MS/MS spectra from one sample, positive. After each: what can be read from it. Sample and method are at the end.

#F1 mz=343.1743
67.054	12	C5H7+
81.070	44	C6H9+
83.086	12	C6H11+
93.070	14	C7H9+
95.085	84	C7H11+
107.085	22	C8H11+
109.101	50	C8H13+
121.101	14	C9H13+
123.116	16	C9H15+
133.101	12
135.117	17	C10H15+
149.132	38	C11H17+ (C6H10O7 lost)
151.148	93	C11H19+ (C6H8O7 lost)
163.148	20	C12H19+ (C5H8O7 lost)
175.148	30	C13H19+ (C4H8O7 lost)
193.158	20	C13H21O+ (C4H6O6 lost)
235.168	14	C15H23O2+ (C2H4O5 lost)
243.137	19	C16H19O2+ (CH8O5 lost)
245.153	29	C16H21O2+ (CH6O5 lost)
261.148	18	C16H21O3+ (CH6O4 lost)
263.163	17	C16H23O3+ (CH4O4 lost)
271.132	13	C17H19O3+ (H8O4 lost)
279.158	16	C16H23O4+ (CH2O2 + H2O lost)
289.142	17	C17H21O4+ (3 H2O lost)
297.169	27	C16H25O5+ (CH2O2 lost)
307.154	13	C17H23O5+ (2 H2O lost)
325.164	31	C17H25O6+ (H2O lost)
343.174	100	C17H27O7+ (precursor)
-> Ion C17H27O7+, likely [M+H]+ of C17H26O7; structure open. RT = 5.5 min

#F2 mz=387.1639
57.070	5	C4H9+
67.054	8	C5H7+
81.070	27	C6H9+
83.085	8	C6H11+
85.065	11	C5H9O+
93.070	9	C7H9+
95.085	26	C7H11+
107.085	9	C8H11+
109.101	10	C8H13+
111.080	7	C7H11O+
121.101	7	C9H13+
131.085	6	C10H11+
133.101	13
147.116	5	C11H15+
149.132	9	C11H17+
163.148	13	C12H19+
173.132	14	C13H17+
191.142	8	C13H19O+ (C5H8O8 lost)
209.153	14	C13H21O2+ (C5H6O7 lost)
219.137	6	C14H19O2+ (C4H8O7 lost)
255.158	20	C14H23O4+ (C4H4O5 lost)
261.148	11	C16H21O3+ (C2H6O6 lost)
279.158	22	C16H23O4+ (C2H4O5 lost)
297.168	9	C16H25O5+ (C2H2O4 lost)
341.159	12	C17H25O7+ (CH2O2 lost)
359.169	10	C17H27O8+ (CO lost)
369.153	15	C18H25O8+ (H2O lost)
387.164	100	C18H27O9+ (precursor)
-> Tentative composition C18H27O9+. RT = 5.6 min

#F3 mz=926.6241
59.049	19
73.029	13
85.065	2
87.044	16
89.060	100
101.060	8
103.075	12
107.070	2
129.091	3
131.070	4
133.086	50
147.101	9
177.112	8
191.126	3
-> Fragments with one fitting formula: 89.060 C4H9O2+, 87.044 C4H7O2+, 73.029 C3H5O2+, 59.049 C3H7O+. Commonly read as 89.060 (polyethylene glycol unit), though other structures fit. RT = 6.1 min

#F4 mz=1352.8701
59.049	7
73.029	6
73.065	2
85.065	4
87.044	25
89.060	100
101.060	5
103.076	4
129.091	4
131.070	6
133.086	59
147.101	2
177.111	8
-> Fragments with one fitting formula: 89.060 C4H9O2+, 87.044 C4H7O2+, 73.029 C3H5O2+, 59.049 C3H7O+. Commonly read as 89.060 (polyethylene glycol unit), though other structures fit. RT = 6.1 min

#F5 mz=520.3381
60.081	2
86.096	11	C5H12N+
124.999	4	C2H6O4P+
184.073	100	C5H15NO4P+
479.119	3
497.130	4
520.339	26	C26H51NO7P+ (precursor)
-> Ion C26H51NO7P+, likely [M+H]+ of C26H50NO7P; structure open. RT = 8.8 min

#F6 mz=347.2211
55.055	1
67.054	1	C5H7+
81.070	3	C6H9+
83.049	5	C5H7O+
91.054	1	C7H7+
95.049	1
105.070	1
119.085	2	C9H11+
123.080	1	C8H11O+
139.039	19	C7H7O3+
147.080	1
151.075	1	C9H11O2+ (C12H20O2 lost)
167.070	2	C9H11O3+ (C12H20O lost)
174.067	1
175.148	1
179.070	3	C10H11O3+ (C11H20O lost)
193.085	2	C11H13O3+ (C10H18O lost)
206.093	2
207.101	28	C12H15O3+ (C9H16O lost)
219.101	2	C13H15O3+ (C8H16O lost)
329.211	1
347.221	100	C21H31O4+ (precursor)
-> Ion C21H31O4+, likely [M+H]+ of C21H30O4; structure open. RT = 9.3 min

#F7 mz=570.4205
89.060	10	C4H9O2+
133.086	6
227.200	100	C14H27O2+
553.392	7	C28H57O10+ (NH3 lost)
570.419	21	C28H60NO10+ (precursor)
-> [M+NH4]+ of C28H56O10; probably CCCCCCCCCCCC(=O)OCCOCCOCCOCCOCCOCCOCCOCCO or a near isomer. RT = 9.5 min.
Structure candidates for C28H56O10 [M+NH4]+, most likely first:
CCCCCCCCCCCC(=O)OCCOCCOCCOCCOCCOCCOCCOCCO, p=0.77
none of these, p=0.23

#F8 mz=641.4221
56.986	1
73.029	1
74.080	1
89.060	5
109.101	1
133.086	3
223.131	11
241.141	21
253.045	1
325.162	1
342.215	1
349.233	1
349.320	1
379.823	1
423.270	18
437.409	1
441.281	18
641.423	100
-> Likely Enniatin B, CC(C)C1OC(=O)C(C(C)C)N(C)C(=O)C(C(C)C)OC(=O)C(C(C)C)N(C)C(=O)C(C(C)C)OC(=O)C(C(C)C)N(C)C1=O (C33H57N3O9, [M+H]+). Likely class: Peptidomimetics. What was isolated is the M+1 isotope of that ion. RT = 9.9 min

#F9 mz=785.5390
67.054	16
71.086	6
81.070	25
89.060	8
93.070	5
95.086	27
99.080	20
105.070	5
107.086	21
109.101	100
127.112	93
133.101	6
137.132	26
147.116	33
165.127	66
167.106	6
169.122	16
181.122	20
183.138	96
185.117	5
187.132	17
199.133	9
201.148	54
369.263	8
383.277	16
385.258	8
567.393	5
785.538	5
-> Fragments with one fitting formula: 109.101 C8H13+, 107.086 C8H11+, 105.070 C8H9+, 95.086 C7H11+, 89.060 C4H9O2+, 81.070 C6H9+, 71.086 C5H11+, 67.054 C5H7+. RT = 10.3 min

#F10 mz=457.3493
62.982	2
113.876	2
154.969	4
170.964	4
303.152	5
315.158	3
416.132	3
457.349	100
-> Composition C24H50NaO6+; not identified further. Another ion of the same compound would help confirm this. RT = 10.3 min

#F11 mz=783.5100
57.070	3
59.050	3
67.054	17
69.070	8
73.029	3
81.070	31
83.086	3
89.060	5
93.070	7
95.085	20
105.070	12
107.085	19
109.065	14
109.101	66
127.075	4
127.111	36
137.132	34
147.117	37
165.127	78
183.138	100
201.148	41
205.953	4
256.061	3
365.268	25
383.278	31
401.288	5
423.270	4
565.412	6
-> Fragments with one fitting formula: 147.117 C11H15+, 109.101 C8H13+, 107.085 C8H11+, 105.070 C8H9+, 95.085 C7H11+, 93.070 C7H9+, 81.070 C6H9+, 69.070 C5H9+, 67.054 C5H7+. RT = 10.4 min

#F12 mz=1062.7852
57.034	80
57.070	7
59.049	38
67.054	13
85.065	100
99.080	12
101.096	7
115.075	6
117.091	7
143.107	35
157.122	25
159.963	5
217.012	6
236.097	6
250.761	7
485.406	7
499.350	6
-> Fragments with one fitting formula: 67.054 C5H7+, 59.049 C3H7O+, 57.070 C4H9+, 57.034 C3H5O+. RT = 10.5 min

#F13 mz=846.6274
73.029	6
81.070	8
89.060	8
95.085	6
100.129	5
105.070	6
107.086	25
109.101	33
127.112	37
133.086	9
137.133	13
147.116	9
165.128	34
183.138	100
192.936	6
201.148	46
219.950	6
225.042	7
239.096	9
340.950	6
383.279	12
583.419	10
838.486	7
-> Fragments with one fitting formula: 137.133 C10H17+, 109.101 C8H13+, 107.086 C8H11+, 105.070 C8H9+, 89.060 C4H9O2+, 81.070 C6H9+, 73.029 C3H5O2+. RT = 10.6 min

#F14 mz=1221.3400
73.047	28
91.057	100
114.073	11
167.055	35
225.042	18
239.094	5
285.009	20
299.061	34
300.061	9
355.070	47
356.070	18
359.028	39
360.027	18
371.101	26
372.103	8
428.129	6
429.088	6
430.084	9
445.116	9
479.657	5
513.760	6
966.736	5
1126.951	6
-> Reads as siloxane background ion. RT = 11.3 min

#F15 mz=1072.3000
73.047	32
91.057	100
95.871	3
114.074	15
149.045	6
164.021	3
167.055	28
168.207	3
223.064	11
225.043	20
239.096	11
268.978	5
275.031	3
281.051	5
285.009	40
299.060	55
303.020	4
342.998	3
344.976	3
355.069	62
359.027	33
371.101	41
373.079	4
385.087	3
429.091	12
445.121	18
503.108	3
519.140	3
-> Reads as siloxane background ion. RT = 11.6 min

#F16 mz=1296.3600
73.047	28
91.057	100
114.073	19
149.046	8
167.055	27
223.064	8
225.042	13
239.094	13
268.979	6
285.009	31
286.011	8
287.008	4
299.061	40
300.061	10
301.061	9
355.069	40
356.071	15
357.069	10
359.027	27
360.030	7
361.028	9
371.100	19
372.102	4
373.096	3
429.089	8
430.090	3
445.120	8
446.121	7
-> Reads as siloxane background ion. RT = 11.7 min

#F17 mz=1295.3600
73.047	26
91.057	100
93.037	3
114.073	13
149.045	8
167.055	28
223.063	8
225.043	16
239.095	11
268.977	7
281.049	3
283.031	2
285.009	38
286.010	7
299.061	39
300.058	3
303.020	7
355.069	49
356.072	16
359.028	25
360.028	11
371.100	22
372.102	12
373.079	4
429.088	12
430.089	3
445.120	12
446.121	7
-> Reads as siloxane background ion. RT = 11.8 min

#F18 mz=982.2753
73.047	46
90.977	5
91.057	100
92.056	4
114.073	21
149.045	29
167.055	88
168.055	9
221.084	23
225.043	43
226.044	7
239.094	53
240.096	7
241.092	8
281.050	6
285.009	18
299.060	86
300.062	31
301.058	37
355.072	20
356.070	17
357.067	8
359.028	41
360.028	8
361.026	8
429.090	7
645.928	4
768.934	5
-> Reads as siloxane background ion. RT = 12.2 min

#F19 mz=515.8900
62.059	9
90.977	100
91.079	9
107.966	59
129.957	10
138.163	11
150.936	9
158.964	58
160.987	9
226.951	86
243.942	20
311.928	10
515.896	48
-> Reads as inorganic or metal-containing ion. RT = 12.7 min

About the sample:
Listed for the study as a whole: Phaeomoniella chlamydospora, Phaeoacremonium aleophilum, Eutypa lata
Mass spectrometer: Q Exactive
Study design: Non-targeted metabolomics of extracts from cultures of grapevine trunk disease fungi, aimed at detecting siderophores. Runs include culture extracts, blanks and pooled QC samples.
Material: fungal culture extract
Project: Fungal Siderophores
Tags: Wine, Fungus, Siderophore
